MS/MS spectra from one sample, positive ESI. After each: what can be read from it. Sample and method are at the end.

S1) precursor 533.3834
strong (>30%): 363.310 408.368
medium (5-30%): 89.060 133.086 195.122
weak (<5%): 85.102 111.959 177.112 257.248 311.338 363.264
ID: By mass alone: 133.086 C6H13O3+, 89.060 C4H9O2+. It comes off at 416 s.

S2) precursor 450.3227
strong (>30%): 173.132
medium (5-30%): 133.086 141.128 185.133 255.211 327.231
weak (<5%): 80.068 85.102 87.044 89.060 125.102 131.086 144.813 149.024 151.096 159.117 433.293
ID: [M+NH4]+ of C26H40O5, probably CC(C)c1ccc2c(c1)CCC1C(C)(C(=O)OCCOCCOCCO)CCCC21C. Likely class: Prenol lipids. Confidence 0.75. It comes off at 414 s.
Annotated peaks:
- m/z 141.128 C9H17O+
- m/z 173.132 C13H17+
- m/z 185.133 C14H17+
- m/z 255.211 C19H27+ from *C1(C)CCCC2(C)c3ccc(C(C)C)cc3CCC12
Candidates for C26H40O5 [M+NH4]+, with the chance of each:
- CC(C)c1ccc2c(c1)CCC1C(C)(C(=O)OCCOCCOCCO)CCCC21C: 0.75
- something else: 0.25

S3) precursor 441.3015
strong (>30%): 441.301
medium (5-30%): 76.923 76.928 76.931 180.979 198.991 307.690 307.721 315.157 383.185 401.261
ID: Best ion formula, uncertain: C28H41O4+. This scan alone may not settle the call. It comes off at 431 s.

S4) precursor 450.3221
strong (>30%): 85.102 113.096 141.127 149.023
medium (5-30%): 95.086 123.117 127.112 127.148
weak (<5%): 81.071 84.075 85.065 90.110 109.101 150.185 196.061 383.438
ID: Ion C26H44NO5+, likely [M+NH4]+ of C26H40O5; structure open. Confidence 0.84. It comes off at 425 s.
Annotated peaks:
- m/z 85.102 C6H13+
- m/z 95.086 C7H11+
- m/z 113.096 C7H13O+
- m/z 123.117 C9H15+
- m/z 127.112 C8H15O+
- m/z 127.148 C9H19+
- m/z 141.127 C9H17O+
- m/z 149.023 C8H5O3+

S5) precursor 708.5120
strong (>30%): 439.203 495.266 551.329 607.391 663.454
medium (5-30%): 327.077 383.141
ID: Losses from the precursor: C2H7N to 663.454. Candidate ion formulas, none certain: C44H71NO4P+ (score 0.12, explains 100%). It comes off at 425 s.

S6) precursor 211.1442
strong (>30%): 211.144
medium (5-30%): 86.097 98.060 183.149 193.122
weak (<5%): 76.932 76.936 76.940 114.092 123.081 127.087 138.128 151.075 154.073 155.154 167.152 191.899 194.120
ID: [M+H]+ of C11H18N2O2; a weak lead is Cyclo(proline-leucine), CC(C)CC1NC(=O)C2CCCN2C1=O or something close to it. Likely class: Carboxylic acids and derivatives. Confidence 0.62. It comes off at 417 s.
Annotated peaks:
- m/z 86.097 C5H12N+
- m/z 98.060 C5H8NO+
- m/z 114.092 C6H12NO+
- m/z 123.081 C8H11O+
- m/z 127.087 C6H11N2O+
- m/z 138.128 C9H16N+
- m/z 151.075 C9H11O2+
- m/z 155.154 C9H19N2+
- m/z 183.149 C10H19N2O+
- m/z 211.144 precursor
Candidates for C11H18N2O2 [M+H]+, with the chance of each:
- Cyclo(proline-leucine), CC(C)CC1NC(=O)C2CCCN2C1=O: 0.22
- CCCCC1NC(=O)C2CCCN2C1=O: 0.06
- something else: 0.72

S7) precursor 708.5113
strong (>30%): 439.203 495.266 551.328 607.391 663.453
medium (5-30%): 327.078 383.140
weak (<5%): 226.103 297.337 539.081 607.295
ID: Losses from the precursor: C2H7N to 663.453. Candidate ion formulas, none certain: C44H71NO4P+ (score 0.15, explains 89%). It comes off at 414 s.

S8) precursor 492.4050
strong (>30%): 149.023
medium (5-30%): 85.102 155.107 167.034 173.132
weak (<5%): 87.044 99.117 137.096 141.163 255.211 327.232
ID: Best ion formula, uncertain: C30H54NO4+. This scan alone may not settle the call. Confidence 0.75. It comes off at 425 s.
Annotated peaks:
- m/z 85.102 C6H13+
- m/z 149.023 C8H5O3+
- m/z 155.107 C9H15O2+
- m/z 167.034 C8H7O4+
- m/z 173.132 C13H17+
Candidates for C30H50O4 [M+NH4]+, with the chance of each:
- Diundecyl phthalate, CCCCCCCCCCCOC(=O)c1ccccc1C(=O)OCCCCCCCCCCC: 0.12
- something else: 0.88

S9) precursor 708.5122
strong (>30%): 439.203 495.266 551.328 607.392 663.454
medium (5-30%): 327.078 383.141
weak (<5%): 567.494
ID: Losses from the precursor: C2H7N to 663.454. Candidate ion formulas, none certain: C44H71NO4P+ (score 0.11, explains 100%). It comes off at 420 s.

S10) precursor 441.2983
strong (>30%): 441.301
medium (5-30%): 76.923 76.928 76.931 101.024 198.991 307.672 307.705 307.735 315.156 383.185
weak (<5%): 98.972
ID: Best ion formula, uncertain: C28H41O4+. This scan alone may not settle the call. It comes off at 431 s.

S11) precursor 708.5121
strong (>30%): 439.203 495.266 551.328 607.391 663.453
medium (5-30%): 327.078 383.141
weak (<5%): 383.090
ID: Losses from the precursor: C2H7N to 663.453. Candidate ion formulas, none certain: C44H71NO4P+ (score 0.09, explains 98%). It comes off at 430 s.

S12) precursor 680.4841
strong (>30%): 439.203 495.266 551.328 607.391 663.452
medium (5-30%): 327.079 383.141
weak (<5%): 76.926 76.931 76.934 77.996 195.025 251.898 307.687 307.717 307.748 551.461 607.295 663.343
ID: [M+NH4]+ of C42H63O4P, probably Tris(2,4-di-tert-butylphenyl)phosphate, CC(C)(C)c1ccc(OP(=O)(Oc2ccc(C(C)(C)C)cc2C(C)(C)C)Oc2ccc(C(C)(C)C)cc2C(C)(C)C)c(C(C)(C)C)c1. Confidence 0.75. It comes off at 421 s.
Annotated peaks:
- m/z 383.141 C22H24O4P+
- m/z 439.203 C26H32O4P+
- m/z 495.266 C30H40O4P+
- m/z 551.328 C34H48O4P+
- m/z 607.391 C38H56O4P+
- m/z 663.452 C42H64O4P+
Candidates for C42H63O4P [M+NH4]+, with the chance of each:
- Tris(2,4-di-tert-butylphenyl)phosphate, CC(C)(C)c1ccc(OP(=O)(Oc2ccc(C(C)(C)C)cc2C(C)(C)C)Oc2ccc(C(C)(C)C)cc2C(C)(C)C)c(C(C)(C)C)c1: 0.75
- something else: 0.25

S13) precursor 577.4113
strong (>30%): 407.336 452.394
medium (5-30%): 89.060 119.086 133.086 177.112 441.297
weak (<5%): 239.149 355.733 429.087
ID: By mass alone: 133.086 C6H13O3+, 119.086 C9H11+, 89.060 C4H9O2+. Often a marker: 133.086 (polyethylene glycol unit), 89.060 (polyethylene glycol unit); isomers are possible. It comes off at 425 s.

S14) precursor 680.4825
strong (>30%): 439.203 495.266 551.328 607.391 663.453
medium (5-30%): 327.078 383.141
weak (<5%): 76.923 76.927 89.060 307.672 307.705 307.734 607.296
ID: [M+NH4]+ of C42H63O4P, probably Tris(2,4-di-tert-butylphenyl)phosphate, CC(C)(C)c1ccc(OP(=O)(Oc2ccc(C(C)(C)C)cc2C(C)(C)C)Oc2ccc(C(C)(C)C)cc2C(C)(C)C)c(C(C)(C)C)c1. Likely class: Organic phosphoric acids and derivatives. Confidence 0.75. It comes off at 428 s.
Annotated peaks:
- m/z 327.078 C18H16O4P+
- m/z 383.141 C22H24O4P+
- m/z 439.203 C26H32O4P+
- m/z 495.266 C30H40O4P+
- m/z 551.328 C34H48O4P+
- m/z 607.391 C38H56O4P+
- m/z 663.453 C42H64O4P+
Candidates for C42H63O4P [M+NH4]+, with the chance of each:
- Tris(2,4-di-tert-butylphenyl)phosphate, CC(C)(C)c1ccc(OP(=O)(Oc2ccc(C(C)(C)C)cc2C(C)(C)C)Oc2ccc(C(C)(C)C)cc2C(C)(C)C)c(C(C)(C)C)c1: 0.75
- something else: 0.25

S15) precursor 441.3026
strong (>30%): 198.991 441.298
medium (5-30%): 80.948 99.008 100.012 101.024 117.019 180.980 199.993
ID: By mass alone: 117.019 C4H5O4+, 101.024 C4H5O3+, 99.008 C4H3O3+. It comes off at 418 s.

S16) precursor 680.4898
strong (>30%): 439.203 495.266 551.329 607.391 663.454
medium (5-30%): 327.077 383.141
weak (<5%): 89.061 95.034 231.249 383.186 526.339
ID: Best ion formula, uncertain: C33H71NNaO11+. This ion alone may not settle the call. It comes off at 423 s.

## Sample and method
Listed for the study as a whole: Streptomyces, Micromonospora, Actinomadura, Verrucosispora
Acquired on: Q Exactive
Time: 7 days
Strain: PTE-051
Extract: ethyl acetate
Medium: medium A1
Method: Q Exactive, C18, positive mode
Material: bacterial culture crude extract
Project: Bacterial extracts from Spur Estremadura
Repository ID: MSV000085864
